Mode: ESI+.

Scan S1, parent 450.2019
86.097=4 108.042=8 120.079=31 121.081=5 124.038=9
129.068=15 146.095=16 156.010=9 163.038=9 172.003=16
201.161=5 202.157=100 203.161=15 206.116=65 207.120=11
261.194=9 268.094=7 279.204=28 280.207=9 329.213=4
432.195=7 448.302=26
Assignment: Tentative composition C25H28N3O5+. This ion alone may not settle the call. Estimated probability 0.60. Eluted at 276 s.
Fragment ions: 86.097 = C5H12N+; 120.079 = C8H10N+; 124.038 = C6H6NO2+; 146.095 = C10H12N+; 163.038 = C9H7O3+; 202.157 = C14H20N+; 206.116 = C12H16NO2+; 268.094 = C11H14N3O5+; 432.195 = C25H26N3O4+

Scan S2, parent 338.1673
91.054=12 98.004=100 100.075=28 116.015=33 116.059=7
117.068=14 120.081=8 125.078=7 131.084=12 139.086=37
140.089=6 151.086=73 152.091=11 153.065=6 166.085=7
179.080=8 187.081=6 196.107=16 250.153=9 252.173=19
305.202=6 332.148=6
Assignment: Fragments with one fitting formula: 120.081 C8H10N+, 91.054 C7H7+. Eluted at 277 s.

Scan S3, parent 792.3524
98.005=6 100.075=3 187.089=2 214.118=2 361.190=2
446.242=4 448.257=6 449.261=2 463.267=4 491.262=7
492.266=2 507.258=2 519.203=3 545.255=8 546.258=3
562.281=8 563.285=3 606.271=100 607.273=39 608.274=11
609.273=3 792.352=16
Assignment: [M+H]+ of C40H53N7O6S2; best candidate, uncertain: CN(Cc1csc(C(C)(C)O)n1)C(=O)NC(CCN1CCOCC1)C(=O)NC(CCC(Cc1ccccc1)NC(=O)OCc1cncs1)Cc1ccccc1. Estimated probability 0.60. Eluted at 281 s.
Fragment ions: 98.005 = C4H4NS+; 792.352 = C40H54N7O6S2+ (precursor)
Chance of each structure for C40H53N7O6S2 [M+H]+: CN(Cc1csc(C(C)(C)O)n1)C(=O)NC(CCN1CCOCC1)C(=O)NC(CCC(Cc1ccccc1)NC(=O)OCc1cncs1)Cc1ccccc1, p=60%; CC(CO)c1nc(CN(C)C(=O)NC(CCN2CCOCC2)C(=O)NC(CCC(Cc2ccccc2)NC(=O)OCc2cncs2)Cc2ccccc2)cs1 (in silico), p=4%; other, p=36%

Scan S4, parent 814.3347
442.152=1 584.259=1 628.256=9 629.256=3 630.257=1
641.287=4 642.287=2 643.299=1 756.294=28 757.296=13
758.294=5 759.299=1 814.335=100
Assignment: [M+Na]+ of C40H53N7O6S2; best candidate, uncertain: CN(Cc1csc(C(C)(C)O)n1)C(=O)NC(CCN1CCOCC1)C(=O)NC(CCC(Cc1ccccc1)NC(=O)OCc1cncs1)Cc1ccccc1. Estimated probability 0.70. Eluted at 283 s.
Chance of each structure for C40H53N7O6S2 [M+Na]+: CN(Cc1csc(C(C)(C)O)n1)C(=O)NC(CCN1CCOCC1)C(=O)NC(CCC(Cc1ccccc1)NC(=O)OCc1cncs1)Cc1ccccc1, p=70%; other, p=30%

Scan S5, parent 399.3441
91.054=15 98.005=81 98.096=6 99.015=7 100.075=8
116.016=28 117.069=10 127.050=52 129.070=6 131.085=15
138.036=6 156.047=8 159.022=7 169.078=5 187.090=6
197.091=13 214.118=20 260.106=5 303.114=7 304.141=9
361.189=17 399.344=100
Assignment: Fragments with one fitting formula: 129.070 C10H9+, 98.096 C6H12N+. Eluted at 284 s.

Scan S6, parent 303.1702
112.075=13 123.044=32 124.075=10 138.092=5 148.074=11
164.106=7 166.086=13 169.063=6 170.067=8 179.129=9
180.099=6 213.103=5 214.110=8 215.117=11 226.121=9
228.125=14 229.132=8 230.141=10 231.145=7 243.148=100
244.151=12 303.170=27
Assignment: Tentative composition C17H23N2O3+. Estimated probability 0.67. Eluted at 285 s.
Fragment ions: 112.075 = C6H10NO+; 123.044 = C7H7O2+; 124.075 = C7H10NO+; 138.092 = C8H12NO+; 148.074 = C9H10NO+; 164.106 = C10H14NO+; 166.086 = C9H12NO2+; 213.103 = C13H13N2O+; 215.117 = C13H15N2O+; 226.121 = C15H16NO+; 229.132 = C14H17N2O+; 243.148 = C15H19N2O+; 303.170 = C17H23N2O3+ (precursor)

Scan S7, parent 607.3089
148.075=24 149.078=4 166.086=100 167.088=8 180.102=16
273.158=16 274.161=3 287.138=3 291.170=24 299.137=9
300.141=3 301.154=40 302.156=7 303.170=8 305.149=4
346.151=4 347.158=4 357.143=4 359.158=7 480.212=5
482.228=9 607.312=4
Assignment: Ion C33H43N4O7+, likely [M+H]+ of C33H42N4O7; structure open. Estimated probability 0.87. Eluted at 285 s.
Fragment ions: 148.075 = C9H10NO+; 166.086 = C9H12NO2+; 180.102 = C10H14NO2+; 291.170 = C16H23N2O3+; 301.154 = C17H21N2O3+; 303.170 = C17H23N2O3+; 305.149 = C16H21N2O4+; 480.212 = C26H30N3O6+; 482.228 = C26H32N3O6+; 607.312 = C33H43N4O7+ (precursor)

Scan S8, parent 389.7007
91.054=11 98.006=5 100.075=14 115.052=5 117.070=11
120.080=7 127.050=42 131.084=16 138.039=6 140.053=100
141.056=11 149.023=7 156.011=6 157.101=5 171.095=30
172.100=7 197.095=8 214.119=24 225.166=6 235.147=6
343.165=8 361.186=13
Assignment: Fragments with one fitting formula: 117.070 C9H9+, 91.054 C7H7+. Eluted at 291 s.

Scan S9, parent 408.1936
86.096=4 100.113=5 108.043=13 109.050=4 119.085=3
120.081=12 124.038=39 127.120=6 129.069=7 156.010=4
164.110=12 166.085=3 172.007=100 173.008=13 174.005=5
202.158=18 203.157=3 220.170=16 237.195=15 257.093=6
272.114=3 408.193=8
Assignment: Tentatively CC(C)CN(CC(O)C(N)Cc1ccccc1)S(=O)(=O)c1ccc(N)c(O)c1 or a related isomer (C20H29N3O4S, [M+H]+). Estimated probability 0.51. Eluted at 296 s.
Fragment ions: 86.096 = C5H12N+; 100.113 = C6H14N+; 108.043 = C6H6NO+; 120.081 = C8H10N+; 129.069 = C10H9+; 164.110 = C7H18NOS+; 172.007 = C6H6NO3S+; 202.158 = C14H20N+; 220.170 = C14H22NO+; 237.195 = C14H25N2O+; 257.093 = C14H13N2O3+; 408.193 = C20H30N3O4S+ (precursor)
Chance of each structure for C20H29N3O4S [M+H]+: CC(C)CN(CC(O)C(N)Cc1ccccc1)S(=O)(=O)c1ccc(N)c(O)c1, p=27%; CC(C)CN(CC(O)C(N)Cc1ccccc1)S(=O)(=O)c1ccc(O)c(N)c1, p=11%; CC(C)CN(CC(O)C(N)Cc1ccccc1)S(=O)(=O)c1ccc(NO)cc1, p=4%; other, p=58%

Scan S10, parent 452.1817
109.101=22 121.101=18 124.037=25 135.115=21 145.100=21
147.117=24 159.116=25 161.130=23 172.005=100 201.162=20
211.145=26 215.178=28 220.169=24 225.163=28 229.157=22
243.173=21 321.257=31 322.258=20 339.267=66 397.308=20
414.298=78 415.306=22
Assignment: Fragments with one fitting formula: 147.117 C11H15+, 109.101 C8H13+. Eluted at 297 s.

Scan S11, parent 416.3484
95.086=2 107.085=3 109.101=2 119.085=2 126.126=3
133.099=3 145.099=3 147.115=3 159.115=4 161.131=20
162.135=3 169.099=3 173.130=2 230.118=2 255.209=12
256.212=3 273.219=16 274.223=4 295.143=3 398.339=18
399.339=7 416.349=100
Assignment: Composition C27H46NO2+; not identified further. This scan alone may not settle the call. Eluted at 299 s.

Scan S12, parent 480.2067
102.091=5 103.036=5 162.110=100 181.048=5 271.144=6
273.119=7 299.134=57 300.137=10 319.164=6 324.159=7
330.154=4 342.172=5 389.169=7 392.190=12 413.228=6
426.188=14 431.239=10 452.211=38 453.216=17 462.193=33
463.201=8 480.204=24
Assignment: Precursor loses H2O to 462.193, CO to 452.211. Eluted at 319 s.

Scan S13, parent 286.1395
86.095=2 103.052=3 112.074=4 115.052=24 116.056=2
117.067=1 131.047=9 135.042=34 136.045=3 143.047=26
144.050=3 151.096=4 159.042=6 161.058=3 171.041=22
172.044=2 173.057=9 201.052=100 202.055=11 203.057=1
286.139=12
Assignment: Formula candidates: C12H20N3O5+, score 0.19. Eluted at 327 s.

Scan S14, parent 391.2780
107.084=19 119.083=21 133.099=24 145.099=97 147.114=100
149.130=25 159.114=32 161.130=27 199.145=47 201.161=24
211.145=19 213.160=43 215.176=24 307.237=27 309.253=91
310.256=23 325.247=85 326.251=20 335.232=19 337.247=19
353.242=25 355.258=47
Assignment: Precursor loses 2 H2O to 355.258, 3 H2O to 337.247. Eluted at 338 s.

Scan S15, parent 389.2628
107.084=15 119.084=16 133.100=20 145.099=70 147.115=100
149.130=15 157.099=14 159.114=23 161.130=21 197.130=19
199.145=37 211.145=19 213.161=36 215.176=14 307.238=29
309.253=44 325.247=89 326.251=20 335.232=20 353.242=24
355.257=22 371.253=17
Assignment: Precursor loses H2O to 371.253, 2 H2O to 353.242, 3 H2O to 335.232, CH2O2 + H2O to 325.247. Eluted at 339 s.

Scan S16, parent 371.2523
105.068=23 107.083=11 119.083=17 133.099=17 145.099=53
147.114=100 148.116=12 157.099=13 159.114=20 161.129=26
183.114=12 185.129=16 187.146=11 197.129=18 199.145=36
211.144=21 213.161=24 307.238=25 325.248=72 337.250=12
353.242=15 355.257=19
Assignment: Precursor loses H2O to 353.242, CH2O2 to 325.248, CH2O2 + H2O to 307.238. Eluted at 340 s.

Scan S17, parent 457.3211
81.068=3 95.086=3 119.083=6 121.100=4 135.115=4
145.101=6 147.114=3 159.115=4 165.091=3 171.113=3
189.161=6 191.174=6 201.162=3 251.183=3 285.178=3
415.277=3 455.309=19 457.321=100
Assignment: Precursor loses C3H6 to 415.277. Fragments with one fitting formula: 145.101 C11H13+, 95.086 C7H11+. Eluted at 349 s.

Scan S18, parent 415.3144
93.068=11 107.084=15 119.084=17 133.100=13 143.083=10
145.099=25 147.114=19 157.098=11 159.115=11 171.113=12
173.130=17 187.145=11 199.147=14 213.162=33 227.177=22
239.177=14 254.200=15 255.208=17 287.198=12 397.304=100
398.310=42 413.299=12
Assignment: Precursor loses H2O to 397.304. Eluted at 361 s.

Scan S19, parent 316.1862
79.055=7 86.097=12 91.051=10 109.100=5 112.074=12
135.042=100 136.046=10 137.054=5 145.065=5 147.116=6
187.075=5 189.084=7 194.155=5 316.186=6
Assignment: Fragments with one fitting formula: 86.097 C5H12N+, 79.055 C6H7+. Eluted at 366 s.

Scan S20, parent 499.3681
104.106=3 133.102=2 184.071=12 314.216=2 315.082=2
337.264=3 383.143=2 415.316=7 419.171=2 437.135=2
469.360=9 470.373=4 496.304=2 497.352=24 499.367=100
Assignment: Precursor loses CH2O to 469.360. Fragments with one fitting formula: 133.102 C10H13+, 104.106 C5H14NO+. Eluted at 389 s.

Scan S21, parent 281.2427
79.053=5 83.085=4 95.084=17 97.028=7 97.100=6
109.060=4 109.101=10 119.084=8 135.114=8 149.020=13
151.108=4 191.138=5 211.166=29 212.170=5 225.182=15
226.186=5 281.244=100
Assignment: Precursor loses C4H8 to 225.182. Eluted at 413 s.

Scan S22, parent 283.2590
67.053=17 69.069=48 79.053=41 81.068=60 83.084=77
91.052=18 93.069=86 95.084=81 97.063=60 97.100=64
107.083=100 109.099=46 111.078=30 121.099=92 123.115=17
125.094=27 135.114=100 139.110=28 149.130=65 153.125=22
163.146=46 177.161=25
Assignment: Fragments with one fitting formula: 69.069 C5H9+. Eluted at 420 s.

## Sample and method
Organism: Homo sapiens
Acquired on: maXis
Preparation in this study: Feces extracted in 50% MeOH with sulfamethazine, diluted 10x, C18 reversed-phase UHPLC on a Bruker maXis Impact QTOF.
Sample: extract: 50% methanol; method: C18 RP-UHPLC, Bruker maXis Impact; clinical group: HIV infection with opioid and methamphetamine addiction; material: feces; treatment: no buffer
Study: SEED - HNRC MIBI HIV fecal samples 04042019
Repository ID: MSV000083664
